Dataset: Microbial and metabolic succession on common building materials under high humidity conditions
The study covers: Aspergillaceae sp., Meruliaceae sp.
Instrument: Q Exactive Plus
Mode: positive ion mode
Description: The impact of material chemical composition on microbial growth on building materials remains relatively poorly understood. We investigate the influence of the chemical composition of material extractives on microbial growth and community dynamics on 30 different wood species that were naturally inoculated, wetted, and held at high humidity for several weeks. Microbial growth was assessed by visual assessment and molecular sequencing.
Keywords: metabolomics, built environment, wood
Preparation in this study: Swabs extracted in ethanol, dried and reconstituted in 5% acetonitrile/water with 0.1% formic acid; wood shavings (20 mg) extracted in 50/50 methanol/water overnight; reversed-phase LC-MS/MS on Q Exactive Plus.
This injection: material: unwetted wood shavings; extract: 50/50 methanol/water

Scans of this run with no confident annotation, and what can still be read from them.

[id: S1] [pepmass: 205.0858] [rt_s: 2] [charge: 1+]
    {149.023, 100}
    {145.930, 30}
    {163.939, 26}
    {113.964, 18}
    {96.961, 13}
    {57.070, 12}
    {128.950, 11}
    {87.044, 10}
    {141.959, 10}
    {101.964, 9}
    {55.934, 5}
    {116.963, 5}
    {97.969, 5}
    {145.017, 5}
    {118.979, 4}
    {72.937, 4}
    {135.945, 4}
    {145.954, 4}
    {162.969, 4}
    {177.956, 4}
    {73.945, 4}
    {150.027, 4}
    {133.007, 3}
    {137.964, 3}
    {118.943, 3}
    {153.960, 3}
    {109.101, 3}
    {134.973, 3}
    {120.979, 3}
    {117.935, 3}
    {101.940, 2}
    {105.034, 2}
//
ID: Best ion formula, uncertain: C12H13O3+. Confidence 0.77.
Structure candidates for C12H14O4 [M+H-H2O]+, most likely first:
Monobutyl phthalate, CCCCOC(=O)c1ccccc1C(=O)O: 0.13
none of these: 0.87
Annotated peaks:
57.070 = C4H9+ loss of C8H4O3
87.044 = C4H7O2+ loss of C8H6O
149.023 = C8H5O3+ loss of C4H8

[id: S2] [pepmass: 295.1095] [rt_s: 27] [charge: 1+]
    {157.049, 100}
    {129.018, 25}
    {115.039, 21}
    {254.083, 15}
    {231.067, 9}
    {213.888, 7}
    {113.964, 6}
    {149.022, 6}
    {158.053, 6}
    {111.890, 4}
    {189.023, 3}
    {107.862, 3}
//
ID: Fragments with one fitting formula: 115.039 C5H7O3+.

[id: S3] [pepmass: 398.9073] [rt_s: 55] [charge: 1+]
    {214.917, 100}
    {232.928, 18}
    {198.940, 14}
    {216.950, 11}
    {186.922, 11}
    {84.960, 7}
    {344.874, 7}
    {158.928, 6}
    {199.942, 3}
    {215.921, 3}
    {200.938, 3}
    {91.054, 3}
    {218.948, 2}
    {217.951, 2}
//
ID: Reads as inorganic or metal-containing ion. Confidence 0.80.

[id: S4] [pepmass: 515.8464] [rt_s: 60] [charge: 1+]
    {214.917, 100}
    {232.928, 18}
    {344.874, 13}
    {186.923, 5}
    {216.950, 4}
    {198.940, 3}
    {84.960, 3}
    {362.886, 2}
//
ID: Reads as inorganic or metal-containing ion. Confidence 0.80.

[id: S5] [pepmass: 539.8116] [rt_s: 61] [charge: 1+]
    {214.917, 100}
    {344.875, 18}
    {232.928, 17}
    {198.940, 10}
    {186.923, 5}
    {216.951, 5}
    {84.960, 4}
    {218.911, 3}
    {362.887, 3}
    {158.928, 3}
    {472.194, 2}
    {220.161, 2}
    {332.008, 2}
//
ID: Reads as inorganic or metal-containing ion. Confidence 0.65.

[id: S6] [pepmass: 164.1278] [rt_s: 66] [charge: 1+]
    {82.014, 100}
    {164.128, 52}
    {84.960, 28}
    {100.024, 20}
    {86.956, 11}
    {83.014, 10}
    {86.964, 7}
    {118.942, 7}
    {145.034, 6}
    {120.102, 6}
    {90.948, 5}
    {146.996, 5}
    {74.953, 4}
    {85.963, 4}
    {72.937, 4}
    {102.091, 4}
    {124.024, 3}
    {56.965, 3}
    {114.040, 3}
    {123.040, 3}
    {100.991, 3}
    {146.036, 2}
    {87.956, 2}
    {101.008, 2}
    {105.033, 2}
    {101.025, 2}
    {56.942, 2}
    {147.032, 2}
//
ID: Best ion formula, uncertain: C7H18NO3+. Much of the strong signal is not assigned to this ion.

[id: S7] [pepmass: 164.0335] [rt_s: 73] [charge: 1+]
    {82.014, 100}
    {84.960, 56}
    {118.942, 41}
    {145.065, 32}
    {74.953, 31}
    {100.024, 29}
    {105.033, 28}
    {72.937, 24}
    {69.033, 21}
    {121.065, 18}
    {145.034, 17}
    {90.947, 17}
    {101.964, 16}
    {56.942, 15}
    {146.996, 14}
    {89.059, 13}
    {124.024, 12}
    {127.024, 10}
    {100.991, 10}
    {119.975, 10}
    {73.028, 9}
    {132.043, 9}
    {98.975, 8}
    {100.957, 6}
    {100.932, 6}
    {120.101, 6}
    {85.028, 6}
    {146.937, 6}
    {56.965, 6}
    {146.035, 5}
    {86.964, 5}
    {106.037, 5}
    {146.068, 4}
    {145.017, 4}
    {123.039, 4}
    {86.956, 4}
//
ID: Fragments with one fitting formula: 89.059 C4H9O2+, 85.028 C4H5O2+, 73.028 C3H5O2+, 69.033 C4H5O+.

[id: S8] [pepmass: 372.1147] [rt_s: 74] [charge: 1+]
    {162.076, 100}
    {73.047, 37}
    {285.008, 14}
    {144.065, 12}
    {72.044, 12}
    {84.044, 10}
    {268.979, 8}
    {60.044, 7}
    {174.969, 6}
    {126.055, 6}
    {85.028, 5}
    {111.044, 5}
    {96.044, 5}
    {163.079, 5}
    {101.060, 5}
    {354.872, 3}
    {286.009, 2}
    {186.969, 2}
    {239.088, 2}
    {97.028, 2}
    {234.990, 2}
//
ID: Fragments with one fitting formula: 162.076 C6H12NO4+, 144.065 C6H10NO3+, 126.055 C6H8NO2+, 111.044 C6H7O2+, 85.028 C4H5O2+, 84.044 C4H6NO+, 72.044 C3H6NO+, 60.044 C2H6NO+.

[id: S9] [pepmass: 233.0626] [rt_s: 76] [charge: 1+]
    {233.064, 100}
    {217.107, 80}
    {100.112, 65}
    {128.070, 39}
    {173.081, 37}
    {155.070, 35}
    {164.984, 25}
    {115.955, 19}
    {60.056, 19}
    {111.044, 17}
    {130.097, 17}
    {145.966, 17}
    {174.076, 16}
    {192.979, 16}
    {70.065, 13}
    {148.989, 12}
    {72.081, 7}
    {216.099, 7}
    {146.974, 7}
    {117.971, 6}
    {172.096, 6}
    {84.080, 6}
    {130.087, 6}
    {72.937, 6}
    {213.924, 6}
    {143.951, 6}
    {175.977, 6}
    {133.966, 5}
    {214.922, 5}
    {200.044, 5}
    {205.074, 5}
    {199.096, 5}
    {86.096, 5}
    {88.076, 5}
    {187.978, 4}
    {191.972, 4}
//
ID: Fragments with one fitting formula: 128.070 C6H10NO2+, 70.065 C4H8N+. Possible markers: 70.065 (proline immonium).

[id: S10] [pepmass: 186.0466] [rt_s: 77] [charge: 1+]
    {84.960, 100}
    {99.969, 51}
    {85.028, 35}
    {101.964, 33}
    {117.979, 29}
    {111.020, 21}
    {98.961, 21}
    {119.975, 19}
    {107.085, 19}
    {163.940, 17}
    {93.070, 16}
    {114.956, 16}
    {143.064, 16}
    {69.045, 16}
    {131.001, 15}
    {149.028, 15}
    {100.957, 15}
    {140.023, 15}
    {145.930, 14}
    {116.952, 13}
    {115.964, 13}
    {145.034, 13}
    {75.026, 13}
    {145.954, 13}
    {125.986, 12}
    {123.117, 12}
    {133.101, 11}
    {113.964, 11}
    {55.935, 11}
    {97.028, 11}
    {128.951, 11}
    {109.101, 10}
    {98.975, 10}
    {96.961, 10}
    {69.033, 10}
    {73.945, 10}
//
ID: Not annotated.

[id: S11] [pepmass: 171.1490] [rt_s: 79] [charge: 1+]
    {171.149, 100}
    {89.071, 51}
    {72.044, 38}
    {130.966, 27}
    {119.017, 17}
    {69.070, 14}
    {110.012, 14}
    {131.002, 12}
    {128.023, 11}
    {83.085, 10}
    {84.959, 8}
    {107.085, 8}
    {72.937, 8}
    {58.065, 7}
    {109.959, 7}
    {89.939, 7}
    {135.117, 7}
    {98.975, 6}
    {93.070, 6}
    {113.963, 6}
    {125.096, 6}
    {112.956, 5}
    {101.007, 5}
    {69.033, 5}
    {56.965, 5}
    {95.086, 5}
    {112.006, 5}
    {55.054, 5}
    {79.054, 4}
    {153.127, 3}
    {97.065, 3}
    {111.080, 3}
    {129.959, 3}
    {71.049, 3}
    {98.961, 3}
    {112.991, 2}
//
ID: Tentatively 3-Cyclohexyl-1,1-dimethylurea, CN(C)C(=O)NC1CCCCC1 or a related isomer (C9H18N2O, [M+H]+). Confidence 0.52.
Structure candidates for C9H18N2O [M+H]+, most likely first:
3-Cyclohexyl-1,1-dimethylurea, CN(C)C(=O)NC1CCCCC1: 0.39
none of these: 0.61
Annotated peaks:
55.054 = C4H7+ loss of C5H12N2O
58.065 = C3H8N+ loss of C6H11NO
69.033 = C4H5O+ loss of C5H14N2
69.070 = C5H9+ loss of C4H10N2O
71.049 = C4H7O+ loss of C5H12N2
72.044 = C3H6NO+ loss of C6H13N
79.054 = C6H7+ loss of C3H12N2O
83.085 = C6H11+ loss of C3H8N2O
89.071 = C3H9N2O+ loss of C6H10
93.070 = C7H9+ loss of C2H10N2O
95.086 = C7H11+ loss of C2H8N2O
97.065 = C6H9O+ loss of C3H10N2
107.085 = C8H11+ loss of CH8N2O
111.080 = C7H11O+ loss of C2H8N2
125.096 = C8H13O+ loss of CH6N2
171.149 = C9H19N2O+ precursor

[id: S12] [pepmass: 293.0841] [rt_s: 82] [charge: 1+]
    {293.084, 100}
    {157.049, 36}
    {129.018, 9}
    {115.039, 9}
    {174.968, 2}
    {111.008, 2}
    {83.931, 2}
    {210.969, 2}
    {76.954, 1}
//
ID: Best ion formula, uncertain: C9H18NaO9+. This ion alone may not settle the call. Confidence 0.69.
Annotated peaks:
111.008 = C5H3O3+ loss of C4H15NaO6
115.039 = C5H7O3+ loss of C4H11NaO6
129.018 = C5H5O4+ loss of C4H13NaO5
157.049 = C7H9O4+ loss of C2H9NaO5
293.084 = C9H18NaO9+ precursor

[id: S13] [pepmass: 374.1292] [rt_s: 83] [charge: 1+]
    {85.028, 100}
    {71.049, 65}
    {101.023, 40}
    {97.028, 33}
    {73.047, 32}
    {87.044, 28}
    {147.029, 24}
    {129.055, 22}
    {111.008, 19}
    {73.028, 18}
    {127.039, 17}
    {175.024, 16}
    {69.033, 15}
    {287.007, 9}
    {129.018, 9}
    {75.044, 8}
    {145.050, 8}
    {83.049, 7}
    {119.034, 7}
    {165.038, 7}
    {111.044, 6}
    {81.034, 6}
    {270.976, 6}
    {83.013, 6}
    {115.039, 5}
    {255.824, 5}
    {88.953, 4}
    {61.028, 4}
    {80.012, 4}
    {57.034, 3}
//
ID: C12H24NO12+; most likely C12H20O12 as [M+NH4]+. No structure assigned. A better scan would help confirm this. Confidence 0.84.
Annotated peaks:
69.033 = C4H5O+
71.049 = C4H7O+
73.028 = C3H5O2+
75.044 = C3H7O2+
81.034 = C5H5O+
83.013 = C4H3O2+
83.049 = C5H7O+
85.028 = C4H5O2+
87.044 = C4H7O2+
97.028 = C5H5O2+
101.023 = C4H5O3+
111.008 = C5H3O3+
111.044 = C6H7O2+
115.039 = C5H7O3+
119.034 = C4H7O4+
127.039 = C6H7O3+
129.018 = C5H5O4+
129.055 = C6H9O3+
145.050 = C6H9O4+
147.029 = C5H7O5+
165.038 = C5H9O6+
175.024 = C6H7O6+ loss of C6H17NO6

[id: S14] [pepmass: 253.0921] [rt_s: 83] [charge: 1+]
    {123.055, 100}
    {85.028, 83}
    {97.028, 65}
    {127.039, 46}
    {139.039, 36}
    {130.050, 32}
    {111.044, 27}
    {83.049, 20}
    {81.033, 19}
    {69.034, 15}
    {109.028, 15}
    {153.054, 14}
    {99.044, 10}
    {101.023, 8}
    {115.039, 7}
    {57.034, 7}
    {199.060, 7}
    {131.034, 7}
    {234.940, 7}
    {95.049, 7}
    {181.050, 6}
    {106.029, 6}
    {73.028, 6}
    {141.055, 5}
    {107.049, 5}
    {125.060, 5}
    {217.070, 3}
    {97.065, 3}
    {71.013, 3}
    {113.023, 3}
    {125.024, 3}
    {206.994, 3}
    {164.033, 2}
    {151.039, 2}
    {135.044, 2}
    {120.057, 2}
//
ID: C9H17O8+; most likely C9H16O8 as [M+H]+. No structure assigned. Confidence 0.91.
Annotated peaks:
57.034 = C3H5O+ loss of C6H12O7
69.034 = C4H5O+ loss of C5H12O7
73.028 = C3H5O2+ loss of C6H12O6
81.033 = C5H5O+ loss of C4H12O7
83.049 = C5H7O+ loss of C4H10O7
85.028 = C4H5O2+ loss of C5H12O6
95.049 = C6H7O+ loss of C3H10O7
97.028 = C5H5O2+ loss of C4H12O6
99.044 = C5H7O2+ loss of C4H10O6
101.023 = C4H5O3+ loss of C5H12O5
107.049 = C7H7O+ loss of C2H10O7
109.028 = C6H5O2+ loss of C3H12O6
111.044 = C6H7O2+ loss of C3H10O6
115.039 = C5H7O3+ loss of C4H10O5
127.039 = C6H7O3+ loss of C3H10O5
131.034 = C5H7O4+ loss of C4H10O4
139.039 = C7H7O3+ loss of C2H10O5
141.055 = C7H9O3+ loss of C2H8O5
153.054 = C8H9O3+ loss of CH8O5
181.050 = C9H9O4+ loss of H8O4
199.060 = C9H11O5+ loss of 3 H2O

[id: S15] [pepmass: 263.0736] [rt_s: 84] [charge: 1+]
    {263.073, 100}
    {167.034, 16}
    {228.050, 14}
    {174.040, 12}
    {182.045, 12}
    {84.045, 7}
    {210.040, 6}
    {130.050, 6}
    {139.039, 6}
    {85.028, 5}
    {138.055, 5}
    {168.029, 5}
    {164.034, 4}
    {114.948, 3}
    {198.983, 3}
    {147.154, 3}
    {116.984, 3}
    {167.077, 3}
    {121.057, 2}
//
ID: Best ion formula, uncertain: C8H16NaO8+. This ion alone may not settle the call.

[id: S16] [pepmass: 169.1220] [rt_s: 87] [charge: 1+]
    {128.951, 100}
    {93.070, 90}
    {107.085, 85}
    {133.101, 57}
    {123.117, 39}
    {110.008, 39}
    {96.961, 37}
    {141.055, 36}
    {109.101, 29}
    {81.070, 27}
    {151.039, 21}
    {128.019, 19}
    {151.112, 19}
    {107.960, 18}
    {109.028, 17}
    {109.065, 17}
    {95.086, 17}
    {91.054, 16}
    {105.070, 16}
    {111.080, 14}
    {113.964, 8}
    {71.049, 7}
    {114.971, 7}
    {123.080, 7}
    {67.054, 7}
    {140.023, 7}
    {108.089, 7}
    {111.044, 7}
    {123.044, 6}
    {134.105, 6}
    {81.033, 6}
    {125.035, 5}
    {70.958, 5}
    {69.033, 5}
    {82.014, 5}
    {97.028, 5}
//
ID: C10H17O2+; most likely C10H16O2 as [M+H]+. No structure assigned. Confidence 0.93.
Annotated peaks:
67.054 = C5H7+ loss of C5H10O2
69.033 = C4H5O+ loss of C6H12O
71.049 = C4H7O+ loss of C6H10O
81.033 = C5H5O+ loss of C5H12O
81.070 = C6H9+ loss of C4H8O2
91.054 = C7H7+ loss of C3H10O2
93.070 = C7H9+ loss of C3H8O2
95.086 = C7H11+ loss of C3H6O2
97.028 = C5H5O2+ loss of C5H12
105.070 = C8H9+ loss of C2H8O2
107.085 = C8H11+ loss of C2H6O2
109.065 = C7H9O+ loss of C3H8O
109.101 = C8H13+ loss of C2H4O2
111.044 = C6H7O2+ loss of C4H10
111.080 = C7H11O+ loss of C3H6O
123.080 = C8H11O+ loss of C2H6O
123.117 = C9H15+ loss of CH2O2
133.101 = C10H13+ loss of 2 H2O
151.112 = C10H15O+ loss of H2O
